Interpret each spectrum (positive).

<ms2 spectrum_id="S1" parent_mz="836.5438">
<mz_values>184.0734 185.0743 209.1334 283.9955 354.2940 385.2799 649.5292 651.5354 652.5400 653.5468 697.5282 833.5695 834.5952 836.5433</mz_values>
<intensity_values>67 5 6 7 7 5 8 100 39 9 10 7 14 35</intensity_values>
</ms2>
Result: Fragment formulas: 697.5282 C44H74O4P+, 653.5468 C43H73O4+, 649.5292 C40H74O4P+, 184.0734 C5H15NO4P+. The ion is C46H79NO10P+. Likely class: Glycerophospholipids. Estimated probability 0.98. It comes off at 10.3 min.

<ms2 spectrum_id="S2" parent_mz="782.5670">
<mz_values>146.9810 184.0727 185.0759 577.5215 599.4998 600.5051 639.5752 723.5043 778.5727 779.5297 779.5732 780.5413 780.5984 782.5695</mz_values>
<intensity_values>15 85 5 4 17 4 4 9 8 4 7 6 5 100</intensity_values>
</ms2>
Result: Ion C44H81NO8P+, likely [M+H]+ of C44H80NO8P; structure open. Likely class: Glycerophospholipids. Estimated probability 0.77. It comes off at 9.7 min.

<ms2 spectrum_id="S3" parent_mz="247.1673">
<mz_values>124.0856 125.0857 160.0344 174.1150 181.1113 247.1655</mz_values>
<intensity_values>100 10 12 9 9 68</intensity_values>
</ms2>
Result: The ion is C12H19N6+. A better scan would help confirm this. Estimated probability 0.94. It comes off at 10.1 min.

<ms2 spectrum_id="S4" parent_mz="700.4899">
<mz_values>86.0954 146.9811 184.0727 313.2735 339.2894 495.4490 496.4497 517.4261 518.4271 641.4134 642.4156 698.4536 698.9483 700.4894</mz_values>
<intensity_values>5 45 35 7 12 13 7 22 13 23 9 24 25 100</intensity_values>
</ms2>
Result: Fragments: 641.4134 C33H63NaO8P+, 496.4497 C34H58NO+, 313.2735 C19H37O3+, 146.9811 C2H5NaO4P+, 86.0954 C5H12N+. Likely the lipid PC 28:0 (C36H72NO8P, [M+Na]+). Estimated probability 0.72. It comes off at 10.1 min.

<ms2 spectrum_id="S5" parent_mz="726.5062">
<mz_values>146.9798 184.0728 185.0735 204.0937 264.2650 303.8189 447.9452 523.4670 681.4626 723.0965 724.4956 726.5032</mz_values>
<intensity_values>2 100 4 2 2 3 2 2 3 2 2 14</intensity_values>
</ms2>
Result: Tentatively the lipid PC 32:4 (C40H72NO8P, [M+H]+). A better scan would help confirm this. Estimated probability 0.69. It comes off at 9.4 min.

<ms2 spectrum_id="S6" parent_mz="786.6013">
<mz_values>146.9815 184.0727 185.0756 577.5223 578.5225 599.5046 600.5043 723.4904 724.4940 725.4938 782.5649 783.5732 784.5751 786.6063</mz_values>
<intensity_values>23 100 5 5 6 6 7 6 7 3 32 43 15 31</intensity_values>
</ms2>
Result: The ion is C44H85NO8P+. It comes off at 10.5 min.

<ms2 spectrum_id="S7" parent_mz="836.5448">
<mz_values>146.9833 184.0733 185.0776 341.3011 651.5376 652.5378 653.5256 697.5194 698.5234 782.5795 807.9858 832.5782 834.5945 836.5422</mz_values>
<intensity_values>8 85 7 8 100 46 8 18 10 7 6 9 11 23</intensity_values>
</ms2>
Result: Main product ions: 698.5234 C43H73NO4P+, 653.5256 C39H74O5P+, 184.0733 C5H15NO4P+. The ion is C46H79NO10P+. It comes off at 10.3 min.

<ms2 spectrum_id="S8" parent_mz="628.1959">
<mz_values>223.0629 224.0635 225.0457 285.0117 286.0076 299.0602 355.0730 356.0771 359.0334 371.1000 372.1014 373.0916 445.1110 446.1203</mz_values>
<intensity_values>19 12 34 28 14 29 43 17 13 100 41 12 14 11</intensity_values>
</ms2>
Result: Reads as siloxane background ion. Estimated probability 0.95. It comes off at 9.3 min.

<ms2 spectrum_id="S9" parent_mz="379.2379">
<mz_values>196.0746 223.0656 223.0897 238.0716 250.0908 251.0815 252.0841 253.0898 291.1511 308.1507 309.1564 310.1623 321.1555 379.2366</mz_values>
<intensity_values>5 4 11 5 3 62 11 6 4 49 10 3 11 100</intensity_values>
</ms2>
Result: Tentative formulas, best first: C24H31N2O2+ 0.38. It comes off at 8.9 min.

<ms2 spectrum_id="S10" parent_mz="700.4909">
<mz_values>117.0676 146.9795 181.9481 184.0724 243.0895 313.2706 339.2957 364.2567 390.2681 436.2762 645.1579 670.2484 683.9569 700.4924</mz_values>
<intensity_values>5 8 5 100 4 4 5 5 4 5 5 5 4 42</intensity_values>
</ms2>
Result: Fragment formulas: 184.0724 C5H15NO4P+, 181.9481 C2HNO7P+. Ion C38H71NO8P+, likely [M+H]+ of C38H70NO8P; structure open. Likely class: Glycerophospholipids. Estimated probability 0.89. It comes off at 9.1 min.

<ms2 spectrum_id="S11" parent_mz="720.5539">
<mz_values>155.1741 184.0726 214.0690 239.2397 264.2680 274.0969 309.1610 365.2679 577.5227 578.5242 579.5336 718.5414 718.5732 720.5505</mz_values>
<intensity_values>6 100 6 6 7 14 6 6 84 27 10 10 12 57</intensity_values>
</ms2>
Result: The ion is C39H79NO8P+. It comes off at 8.6 min.

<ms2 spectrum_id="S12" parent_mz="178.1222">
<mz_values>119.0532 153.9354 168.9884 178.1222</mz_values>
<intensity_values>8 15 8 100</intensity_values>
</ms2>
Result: Tentative composition C11H16NO+. It comes off at 9.7 min.

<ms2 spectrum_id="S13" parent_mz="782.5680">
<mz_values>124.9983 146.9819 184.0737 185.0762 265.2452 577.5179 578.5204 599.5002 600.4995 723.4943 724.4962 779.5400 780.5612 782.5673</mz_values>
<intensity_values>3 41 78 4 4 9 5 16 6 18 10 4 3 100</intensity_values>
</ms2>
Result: The ion is C42H82NNaO8P+. It comes off at 9.9 min.

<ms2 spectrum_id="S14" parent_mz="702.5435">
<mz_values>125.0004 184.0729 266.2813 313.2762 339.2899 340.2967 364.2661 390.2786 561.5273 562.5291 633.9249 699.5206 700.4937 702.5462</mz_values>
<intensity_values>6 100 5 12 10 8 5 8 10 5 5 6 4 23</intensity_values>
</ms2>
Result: Tentative composition C39H77NO7P+. Likely class: Glycerophospholipids. Estimated probability 0.87. It comes off at 9.3 min.

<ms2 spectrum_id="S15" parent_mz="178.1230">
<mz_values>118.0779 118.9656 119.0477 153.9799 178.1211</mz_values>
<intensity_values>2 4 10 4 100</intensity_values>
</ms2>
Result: Tentative composition C11H16NO+. A better scan would help confirm this. Estimated probability 0.84. It comes off at 9.1 min.

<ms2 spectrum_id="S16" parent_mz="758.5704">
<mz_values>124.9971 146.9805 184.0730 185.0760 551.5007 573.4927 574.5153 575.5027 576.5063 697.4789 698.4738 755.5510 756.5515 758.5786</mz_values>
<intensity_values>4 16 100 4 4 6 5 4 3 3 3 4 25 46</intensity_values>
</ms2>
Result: Ion C42H81NO8P+, likely [M+H]+ of C42H80NO8P; structure open. Likely class: Glycerophospholipids. Estimated probability 0.92. It comes off at 9.5 min.

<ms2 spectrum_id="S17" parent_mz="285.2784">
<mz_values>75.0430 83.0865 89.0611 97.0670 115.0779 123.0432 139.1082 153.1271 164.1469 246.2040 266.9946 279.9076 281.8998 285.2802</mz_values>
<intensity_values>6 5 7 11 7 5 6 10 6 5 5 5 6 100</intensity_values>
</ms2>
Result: Unassigned. It comes off at 9.0 min.

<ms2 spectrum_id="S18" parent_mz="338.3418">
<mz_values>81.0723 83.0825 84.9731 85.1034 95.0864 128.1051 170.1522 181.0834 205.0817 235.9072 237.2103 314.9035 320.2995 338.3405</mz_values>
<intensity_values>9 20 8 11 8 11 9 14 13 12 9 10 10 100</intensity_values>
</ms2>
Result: The ion is C22H44NO+. A better scan would help confirm this. It comes off at 9.3 min.

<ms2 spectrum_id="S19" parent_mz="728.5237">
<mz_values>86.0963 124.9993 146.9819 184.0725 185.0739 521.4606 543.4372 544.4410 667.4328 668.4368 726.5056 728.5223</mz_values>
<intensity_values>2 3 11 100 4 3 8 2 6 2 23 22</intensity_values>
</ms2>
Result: Ion C40H75NO8P+, likely [M+H]+ of C40H74NO8P; structure open. Likely class: Glycerophospholipids. Estimated probability 0.89. It comes off at 10.3 min.

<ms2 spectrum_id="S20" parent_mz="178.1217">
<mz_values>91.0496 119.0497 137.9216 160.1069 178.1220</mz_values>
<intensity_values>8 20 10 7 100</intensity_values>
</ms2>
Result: Tentative composition C11H16NO+. A better scan would help confirm this. It comes off at 10.3 min.

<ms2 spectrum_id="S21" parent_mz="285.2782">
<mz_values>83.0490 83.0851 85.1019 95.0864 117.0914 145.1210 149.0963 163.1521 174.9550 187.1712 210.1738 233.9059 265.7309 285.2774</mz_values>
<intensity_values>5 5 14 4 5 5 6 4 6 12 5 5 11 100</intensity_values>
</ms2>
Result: Fragment formulas: 117.0914 C6H13O2+, 83.0851 C6H11+, 83.0490 C5H7O+. Ion C18H37O2+, likely [M+H]+ of C18H36O2; structure open. It comes off at 9.0 min.

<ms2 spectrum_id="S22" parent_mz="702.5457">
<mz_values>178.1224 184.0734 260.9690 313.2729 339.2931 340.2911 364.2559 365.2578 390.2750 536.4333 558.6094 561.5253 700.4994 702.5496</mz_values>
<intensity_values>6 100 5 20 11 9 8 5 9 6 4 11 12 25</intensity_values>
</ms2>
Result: Tentative composition C39H77NO7P+. Likely class: Glycerophospholipids. A better scan would help confirm this. Estimated probability 0.84. It comes off at 9.2 min.

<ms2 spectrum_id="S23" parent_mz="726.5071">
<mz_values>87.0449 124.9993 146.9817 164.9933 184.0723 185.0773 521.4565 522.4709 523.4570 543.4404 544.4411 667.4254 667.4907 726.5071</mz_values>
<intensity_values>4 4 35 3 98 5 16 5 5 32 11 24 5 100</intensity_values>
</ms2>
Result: Tentative composition C40H73NO8P+. This spectrum alone may not be enough to confirm it. Estimated probability 0.67. It comes off at 10.4 min.

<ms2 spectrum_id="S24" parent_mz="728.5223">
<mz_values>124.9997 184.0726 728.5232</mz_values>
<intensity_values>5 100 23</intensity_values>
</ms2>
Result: The ion is C38H76NNaO8P+. Likely class: Glycerophospholipids. Another ion of the same compound would help confirm this. Estimated probability 0.93. It comes off at 10.1 min.

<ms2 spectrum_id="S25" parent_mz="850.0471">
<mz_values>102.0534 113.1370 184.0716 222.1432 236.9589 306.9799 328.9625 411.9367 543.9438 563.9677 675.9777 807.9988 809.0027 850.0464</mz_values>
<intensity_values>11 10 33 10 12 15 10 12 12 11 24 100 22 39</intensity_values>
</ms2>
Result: Precursor loses C3H6 to 807.9988. It comes off at 9.0 min.

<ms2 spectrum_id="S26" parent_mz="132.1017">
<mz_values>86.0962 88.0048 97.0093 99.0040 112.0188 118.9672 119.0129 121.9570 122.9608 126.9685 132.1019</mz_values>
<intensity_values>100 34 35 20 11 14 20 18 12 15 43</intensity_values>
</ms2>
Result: Ion C6H14NO2+, likely [M+H]+ of C6H13NO2; structure open. Some main peaks are unassigned, so the spectrum may be mixed. It comes off at 9.5 min.

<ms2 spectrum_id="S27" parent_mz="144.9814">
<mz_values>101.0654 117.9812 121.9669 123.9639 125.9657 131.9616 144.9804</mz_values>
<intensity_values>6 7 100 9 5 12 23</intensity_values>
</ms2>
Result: Reads as inorganic or metal-containing ion. Estimated probability 0.80. It comes off at 10.1 min.

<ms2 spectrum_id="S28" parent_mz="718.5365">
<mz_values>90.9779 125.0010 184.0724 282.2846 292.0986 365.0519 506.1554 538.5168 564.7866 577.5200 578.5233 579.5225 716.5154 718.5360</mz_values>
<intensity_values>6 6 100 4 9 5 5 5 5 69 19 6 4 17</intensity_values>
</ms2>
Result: The ion is C39H77NO8P+. Likely class: Glycerophospholipids. A better scan would help confirm this. Estimated probability 0.98. It comes off at 8.8 min.

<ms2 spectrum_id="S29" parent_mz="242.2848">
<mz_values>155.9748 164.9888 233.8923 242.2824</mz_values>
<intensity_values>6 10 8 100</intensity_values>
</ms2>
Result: Tentative composition C16H36N+. A better scan would help confirm this. It comes off at 10.3 min.

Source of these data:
Species: Mus musculus
Acquired on: Bruker impact HD (Q-TOF)
Study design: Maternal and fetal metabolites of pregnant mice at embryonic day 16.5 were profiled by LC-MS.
Time: embryonic day 16.5
Title: Maternal and fetal metabolites GF/SPF E16.5 (mouse)
Keywords: Fetomaternal, Germ-Free, Pregnancy, Microbiome
MassIVE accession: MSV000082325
